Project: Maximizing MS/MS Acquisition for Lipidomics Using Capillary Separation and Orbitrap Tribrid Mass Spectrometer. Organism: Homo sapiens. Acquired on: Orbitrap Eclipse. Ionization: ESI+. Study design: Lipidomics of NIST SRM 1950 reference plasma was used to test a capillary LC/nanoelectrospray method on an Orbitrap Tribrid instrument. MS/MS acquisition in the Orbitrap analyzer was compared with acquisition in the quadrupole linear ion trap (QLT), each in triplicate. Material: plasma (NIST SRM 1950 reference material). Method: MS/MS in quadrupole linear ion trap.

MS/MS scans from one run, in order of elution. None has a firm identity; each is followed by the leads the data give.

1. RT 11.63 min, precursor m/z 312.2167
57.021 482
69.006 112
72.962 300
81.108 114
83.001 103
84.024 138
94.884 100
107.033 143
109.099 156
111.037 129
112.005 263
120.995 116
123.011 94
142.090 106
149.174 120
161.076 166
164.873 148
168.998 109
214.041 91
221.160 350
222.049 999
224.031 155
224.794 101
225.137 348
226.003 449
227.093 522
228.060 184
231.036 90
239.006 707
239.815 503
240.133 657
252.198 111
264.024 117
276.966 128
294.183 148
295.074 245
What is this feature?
Tentative composition C17H30NO4+. Some main peaks are unassigned, so the spectrum may be mixed.

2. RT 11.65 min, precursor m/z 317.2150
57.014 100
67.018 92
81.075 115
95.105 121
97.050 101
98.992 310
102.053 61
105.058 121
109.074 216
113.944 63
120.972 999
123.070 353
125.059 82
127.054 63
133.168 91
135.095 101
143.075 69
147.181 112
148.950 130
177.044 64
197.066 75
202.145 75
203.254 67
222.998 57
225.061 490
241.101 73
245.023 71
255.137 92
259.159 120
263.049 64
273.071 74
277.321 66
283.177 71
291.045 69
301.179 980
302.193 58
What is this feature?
Formula: undetermined. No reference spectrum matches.

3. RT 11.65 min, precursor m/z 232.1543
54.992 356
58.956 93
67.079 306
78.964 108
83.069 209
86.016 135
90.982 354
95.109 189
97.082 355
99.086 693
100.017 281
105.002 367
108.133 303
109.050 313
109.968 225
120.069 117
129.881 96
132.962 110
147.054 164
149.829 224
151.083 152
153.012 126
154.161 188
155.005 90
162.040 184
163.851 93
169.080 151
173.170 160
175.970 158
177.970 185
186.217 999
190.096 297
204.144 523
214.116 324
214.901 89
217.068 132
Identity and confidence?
Tentative composition C11H22NO4+.

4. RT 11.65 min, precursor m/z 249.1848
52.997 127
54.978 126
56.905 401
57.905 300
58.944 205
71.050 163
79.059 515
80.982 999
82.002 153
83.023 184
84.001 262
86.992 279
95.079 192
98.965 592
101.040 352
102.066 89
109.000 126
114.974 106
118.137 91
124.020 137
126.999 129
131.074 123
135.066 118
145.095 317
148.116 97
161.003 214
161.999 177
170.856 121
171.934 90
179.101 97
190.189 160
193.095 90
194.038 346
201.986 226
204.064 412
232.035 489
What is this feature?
Formula: undetermined. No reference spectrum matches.

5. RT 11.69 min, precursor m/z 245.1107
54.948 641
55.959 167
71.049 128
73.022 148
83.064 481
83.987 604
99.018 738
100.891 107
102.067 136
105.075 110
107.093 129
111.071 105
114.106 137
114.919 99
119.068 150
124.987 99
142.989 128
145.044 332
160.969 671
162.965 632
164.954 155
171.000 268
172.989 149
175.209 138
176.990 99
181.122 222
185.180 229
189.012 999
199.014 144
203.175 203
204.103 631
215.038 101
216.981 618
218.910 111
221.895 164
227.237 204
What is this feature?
Formula: undetermined. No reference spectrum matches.

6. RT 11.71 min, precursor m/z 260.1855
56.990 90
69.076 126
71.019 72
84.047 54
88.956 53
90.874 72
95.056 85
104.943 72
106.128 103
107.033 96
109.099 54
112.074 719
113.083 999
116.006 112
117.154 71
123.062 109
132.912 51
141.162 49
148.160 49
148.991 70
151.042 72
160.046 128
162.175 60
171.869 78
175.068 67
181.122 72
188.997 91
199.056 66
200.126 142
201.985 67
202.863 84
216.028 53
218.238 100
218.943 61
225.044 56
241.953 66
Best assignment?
Tentative composition C13H26NO4+.

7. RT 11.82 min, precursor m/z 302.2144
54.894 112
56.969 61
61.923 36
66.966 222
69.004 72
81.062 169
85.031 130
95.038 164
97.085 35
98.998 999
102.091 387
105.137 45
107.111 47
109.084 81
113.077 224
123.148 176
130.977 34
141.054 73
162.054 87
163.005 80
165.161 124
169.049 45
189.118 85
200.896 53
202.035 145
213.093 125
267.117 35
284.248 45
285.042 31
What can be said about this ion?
Formula: undetermined. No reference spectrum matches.

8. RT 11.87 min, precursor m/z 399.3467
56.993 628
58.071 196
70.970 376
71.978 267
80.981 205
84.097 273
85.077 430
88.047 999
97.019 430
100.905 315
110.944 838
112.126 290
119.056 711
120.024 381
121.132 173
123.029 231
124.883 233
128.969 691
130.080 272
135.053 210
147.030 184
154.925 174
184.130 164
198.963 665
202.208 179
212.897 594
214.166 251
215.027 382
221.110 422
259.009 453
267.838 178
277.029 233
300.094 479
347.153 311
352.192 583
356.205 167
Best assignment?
Tentative composition C24H47O4+. A better scan would help confirm this. Some main peaks are unassigned, so the spectrum may be mixed.

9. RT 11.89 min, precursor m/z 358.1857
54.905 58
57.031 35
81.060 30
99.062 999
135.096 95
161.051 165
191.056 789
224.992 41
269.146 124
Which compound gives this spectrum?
Tentative composition C17H28NO7+. A better scan would help confirm this. Some main peaks are unassigned, so the spectrum may be mixed.

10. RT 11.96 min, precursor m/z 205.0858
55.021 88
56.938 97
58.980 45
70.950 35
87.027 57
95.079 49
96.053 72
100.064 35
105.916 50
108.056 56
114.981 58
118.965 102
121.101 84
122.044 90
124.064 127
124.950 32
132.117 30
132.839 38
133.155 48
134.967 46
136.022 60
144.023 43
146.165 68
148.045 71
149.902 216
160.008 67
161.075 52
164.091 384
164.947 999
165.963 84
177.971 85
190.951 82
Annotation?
Tentative composition C12H13O3+. Some main peaks are unassigned, so the spectrum may be mixed.

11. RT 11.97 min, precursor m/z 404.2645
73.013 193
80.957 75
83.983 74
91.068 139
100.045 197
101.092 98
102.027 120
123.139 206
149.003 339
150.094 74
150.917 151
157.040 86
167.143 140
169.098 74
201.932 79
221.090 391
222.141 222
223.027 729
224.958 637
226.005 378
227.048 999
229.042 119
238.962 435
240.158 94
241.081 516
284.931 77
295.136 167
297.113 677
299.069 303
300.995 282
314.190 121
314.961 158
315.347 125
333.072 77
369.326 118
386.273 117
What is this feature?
Formula: undetermined. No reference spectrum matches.

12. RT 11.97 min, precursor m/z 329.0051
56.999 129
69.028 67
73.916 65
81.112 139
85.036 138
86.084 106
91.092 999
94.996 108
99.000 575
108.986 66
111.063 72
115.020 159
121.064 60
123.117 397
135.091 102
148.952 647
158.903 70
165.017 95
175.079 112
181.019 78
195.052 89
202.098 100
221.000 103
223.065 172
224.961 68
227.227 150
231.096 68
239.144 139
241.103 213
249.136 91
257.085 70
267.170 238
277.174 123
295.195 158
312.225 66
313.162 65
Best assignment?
Formula: undetermined. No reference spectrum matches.

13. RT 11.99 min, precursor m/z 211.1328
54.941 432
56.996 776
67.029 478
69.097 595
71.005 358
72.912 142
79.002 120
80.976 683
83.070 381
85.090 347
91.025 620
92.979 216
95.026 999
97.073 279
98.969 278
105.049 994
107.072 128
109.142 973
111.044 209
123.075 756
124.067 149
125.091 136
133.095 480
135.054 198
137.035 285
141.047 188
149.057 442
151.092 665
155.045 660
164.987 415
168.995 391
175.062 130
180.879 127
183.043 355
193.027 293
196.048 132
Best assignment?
Tentative composition C12H19O3+. Some main peaks are unassigned, so the spectrum may be mixed.

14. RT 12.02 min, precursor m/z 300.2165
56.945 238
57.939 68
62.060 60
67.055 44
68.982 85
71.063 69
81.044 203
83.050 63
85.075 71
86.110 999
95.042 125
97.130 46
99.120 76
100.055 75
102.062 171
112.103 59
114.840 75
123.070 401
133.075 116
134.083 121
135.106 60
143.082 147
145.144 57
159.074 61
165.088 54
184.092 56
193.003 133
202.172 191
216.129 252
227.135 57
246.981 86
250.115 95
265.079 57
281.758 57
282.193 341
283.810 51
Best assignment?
Formula: undetermined. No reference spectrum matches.

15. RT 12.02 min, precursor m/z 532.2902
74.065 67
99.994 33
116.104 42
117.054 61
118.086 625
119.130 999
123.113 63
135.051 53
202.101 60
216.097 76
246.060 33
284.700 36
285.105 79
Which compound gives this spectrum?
Formula: undetermined. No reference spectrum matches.

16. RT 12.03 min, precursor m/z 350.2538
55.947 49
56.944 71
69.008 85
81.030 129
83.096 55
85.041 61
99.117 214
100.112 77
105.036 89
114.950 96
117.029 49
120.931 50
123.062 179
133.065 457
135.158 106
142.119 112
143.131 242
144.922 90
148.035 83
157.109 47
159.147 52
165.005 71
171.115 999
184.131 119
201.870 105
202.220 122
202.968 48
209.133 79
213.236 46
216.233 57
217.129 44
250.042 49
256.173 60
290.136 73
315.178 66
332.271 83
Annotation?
Formula: undetermined. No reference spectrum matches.
